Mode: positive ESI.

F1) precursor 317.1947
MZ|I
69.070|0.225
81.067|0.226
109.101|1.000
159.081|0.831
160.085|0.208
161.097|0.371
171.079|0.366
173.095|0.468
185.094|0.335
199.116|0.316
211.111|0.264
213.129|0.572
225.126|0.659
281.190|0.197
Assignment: Reads as calcium adduct ion (CaC13H31N3O3+). Estimated probability 0.56. RT = 9.9 min

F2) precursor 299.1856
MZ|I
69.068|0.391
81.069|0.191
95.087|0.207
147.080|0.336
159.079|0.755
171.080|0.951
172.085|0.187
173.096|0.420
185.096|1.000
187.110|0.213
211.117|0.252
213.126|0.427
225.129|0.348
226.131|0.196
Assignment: Reads as calcium adduct ion (CaC15H31O3+). Estimated probability 0.53. RT = 14.6 min

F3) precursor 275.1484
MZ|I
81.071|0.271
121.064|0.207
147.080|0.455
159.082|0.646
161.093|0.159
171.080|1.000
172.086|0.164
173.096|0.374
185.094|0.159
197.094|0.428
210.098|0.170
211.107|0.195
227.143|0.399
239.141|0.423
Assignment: Reads as calcium adduct ion (CaC11H27N2OS+). Estimated probability 0.55. RT = 9.9 min

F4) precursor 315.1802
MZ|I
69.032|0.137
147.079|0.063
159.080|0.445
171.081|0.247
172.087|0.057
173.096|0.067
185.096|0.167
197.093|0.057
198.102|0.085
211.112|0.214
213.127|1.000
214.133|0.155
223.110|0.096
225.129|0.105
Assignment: Reads as calcium adduct ion (CaC13H32O4Na+). Estimated probability 0.51. RT = 10.2 min

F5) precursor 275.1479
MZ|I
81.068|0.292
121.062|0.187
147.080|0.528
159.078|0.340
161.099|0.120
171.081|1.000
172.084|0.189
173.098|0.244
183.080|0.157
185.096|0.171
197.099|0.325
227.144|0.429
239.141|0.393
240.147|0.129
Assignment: Reads as calcium adduct ion (CaC11H27N2OS+). Estimated probability 0.55. RT = 17.9 min

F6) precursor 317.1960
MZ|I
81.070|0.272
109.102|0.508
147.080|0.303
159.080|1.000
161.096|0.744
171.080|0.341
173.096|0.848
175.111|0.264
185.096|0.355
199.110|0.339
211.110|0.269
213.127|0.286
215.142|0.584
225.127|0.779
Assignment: Reads as calcium adduct ion (CaC13H31N3O3+). Estimated probability 0.56. RT = 9.1 min

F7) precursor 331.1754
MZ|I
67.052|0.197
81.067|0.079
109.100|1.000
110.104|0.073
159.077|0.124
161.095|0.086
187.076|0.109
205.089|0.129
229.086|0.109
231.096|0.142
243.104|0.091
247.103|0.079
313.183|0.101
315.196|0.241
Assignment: Reads as metal adduct ion. Estimated probability 0.53. RT = 15.6 min

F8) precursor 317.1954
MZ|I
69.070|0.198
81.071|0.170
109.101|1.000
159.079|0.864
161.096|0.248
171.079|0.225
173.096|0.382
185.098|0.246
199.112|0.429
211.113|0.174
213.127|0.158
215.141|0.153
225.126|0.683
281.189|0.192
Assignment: Reads as calcium adduct ion (CaC13H31N3O3+). Estimated probability 0.56. RT = 14.0 min

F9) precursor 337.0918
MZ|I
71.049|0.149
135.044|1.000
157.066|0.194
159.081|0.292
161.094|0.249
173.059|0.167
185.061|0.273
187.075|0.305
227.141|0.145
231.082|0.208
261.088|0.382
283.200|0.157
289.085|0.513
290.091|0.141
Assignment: Reads as calcium adduct ion (CaC15H21O6+). Estimated probability 0.52. RT = 13.5 min

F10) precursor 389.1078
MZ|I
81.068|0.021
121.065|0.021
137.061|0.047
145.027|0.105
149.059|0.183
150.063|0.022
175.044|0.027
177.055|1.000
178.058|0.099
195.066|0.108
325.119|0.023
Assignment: Tentative composition C16H21O11+. This ion alone may not settle the call. Estimated probability 0.75. RT = 7.4 min.
Assigned peaks: 137.061 C8H9O2+ | 145.027 C9H5O2+ | 149.059 C9H9O2+ | 177.055 C10H9O3+ | 195.066 C10H11O4+

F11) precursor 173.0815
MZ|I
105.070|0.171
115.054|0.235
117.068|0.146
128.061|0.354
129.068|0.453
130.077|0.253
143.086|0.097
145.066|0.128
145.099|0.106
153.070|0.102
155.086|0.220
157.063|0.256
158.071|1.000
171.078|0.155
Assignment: Tentative composition C9H9N4+. The call may need more than this one scan. Much of the strong signal is not assigned to this ion. RT = 13.3 min

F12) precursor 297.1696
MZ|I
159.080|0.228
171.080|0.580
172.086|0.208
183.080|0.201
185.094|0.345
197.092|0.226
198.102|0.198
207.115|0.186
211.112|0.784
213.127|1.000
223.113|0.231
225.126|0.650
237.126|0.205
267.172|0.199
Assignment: Reads as calcium adduct ion (CaC13H27N3O2+). Estimated probability 0.58. RT = 10.2 min

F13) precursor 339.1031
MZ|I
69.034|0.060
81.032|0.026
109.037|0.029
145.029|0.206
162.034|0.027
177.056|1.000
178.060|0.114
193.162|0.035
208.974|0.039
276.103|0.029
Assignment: Tentative composition C16H19O8+. Likely class: Cinnamic acids and derivatives. Estimated probability 0.79. RT = 5.5 min.
Assigned peaks: 69.034 C4H5O+ | 145.029 C9H5O2+ | 177.056 C10H9O3+

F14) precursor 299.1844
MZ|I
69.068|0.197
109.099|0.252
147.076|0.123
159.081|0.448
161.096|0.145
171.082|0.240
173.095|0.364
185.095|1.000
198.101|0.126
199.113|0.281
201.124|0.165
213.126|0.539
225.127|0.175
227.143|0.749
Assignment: Reads as calcium adduct ion (CaC13H32O3Na+). Estimated probability 0.51. RT = 11.7 min

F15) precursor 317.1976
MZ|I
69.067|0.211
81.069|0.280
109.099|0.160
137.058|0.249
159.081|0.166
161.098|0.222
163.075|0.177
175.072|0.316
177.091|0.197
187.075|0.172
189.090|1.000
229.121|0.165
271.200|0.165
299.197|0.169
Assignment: Reads as calcium adduct ion (CaC15H33O4+). Estimated probability 0.56. RT = 16.3 min

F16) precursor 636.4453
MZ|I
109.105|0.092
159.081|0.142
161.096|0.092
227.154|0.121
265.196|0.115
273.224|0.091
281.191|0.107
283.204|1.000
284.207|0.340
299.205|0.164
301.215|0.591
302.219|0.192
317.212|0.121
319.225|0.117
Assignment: Tentative composition C36H62NO8+. Estimated probability 0.60. RT = 18.3 min.
Assigned peaks: 161.096 C11H13O+ | 265.196 C20H25+ | 273.224 C19H29O+ | 281.191 C20H25O+ | 283.204 C20H27O+ | 301.215 C20H29O2+ | 317.212 C20H29O3+ | 319.225 C20H31O3+

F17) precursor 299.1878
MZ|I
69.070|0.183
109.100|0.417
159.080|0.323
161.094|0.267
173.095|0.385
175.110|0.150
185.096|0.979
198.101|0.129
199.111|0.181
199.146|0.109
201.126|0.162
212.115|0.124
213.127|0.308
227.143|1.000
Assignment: Reads as calcium adduct ion (CaC15H31O3+). Estimated probability 0.53. RT = 16.7 min

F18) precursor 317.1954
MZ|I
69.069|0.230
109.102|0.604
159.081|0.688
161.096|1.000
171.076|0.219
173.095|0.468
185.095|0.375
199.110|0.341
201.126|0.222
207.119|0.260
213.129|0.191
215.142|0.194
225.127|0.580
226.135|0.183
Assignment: Reads as calcium adduct ion (CaC13H31N3O3+). Estimated probability 0.56. RT = 12.3 min

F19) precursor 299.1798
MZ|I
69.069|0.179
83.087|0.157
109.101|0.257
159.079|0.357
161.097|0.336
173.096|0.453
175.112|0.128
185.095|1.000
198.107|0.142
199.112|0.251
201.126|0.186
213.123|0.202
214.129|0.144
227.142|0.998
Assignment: Reads as calcium adduct ion (CaC13H32O3Na+). Estimated probability 0.51. RT = 16.7 min

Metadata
Source: Eremophila phyllopoda
Mass spectrometer: micrOTOF-Q II
Study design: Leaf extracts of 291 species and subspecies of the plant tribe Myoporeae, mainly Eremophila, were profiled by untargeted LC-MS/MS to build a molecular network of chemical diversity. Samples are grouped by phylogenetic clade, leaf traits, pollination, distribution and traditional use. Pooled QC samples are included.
Run details: material: leaf extract; setting: eremean; phylogenetic clade: h11
Dataset: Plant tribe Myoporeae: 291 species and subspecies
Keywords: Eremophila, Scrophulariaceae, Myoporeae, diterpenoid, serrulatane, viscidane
